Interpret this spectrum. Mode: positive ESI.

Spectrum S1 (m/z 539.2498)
67.055	7	C5H7+
81.071	36	C6H9+
93.070	9	C7H9+
95.086	16	C7H11+
107.086	8	C8H11+
123.117	100	C9H15+
135.081	13	C9H11O+
151.112	24	C10H15O+
155.034	7	C7H7O4+
163.075	44	C10H11O2+
169.122	25	C10H17O2+
181.086	21	C10H13O3+
187.133	16	C10H19O3+
341.160	8	C17H25O7+
ID: Likely formula C27H38O11 ([M+H]+, ion C27H39O11+). Class: Prenol lipids. Estimated probability 0.81. RT 5.7 min.

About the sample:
Sample origin: Penstemon hirsutus
Mass spectrometer: Orbitrap Fusion
Setting: botanical garden, adult live plants
Material: flower
Study: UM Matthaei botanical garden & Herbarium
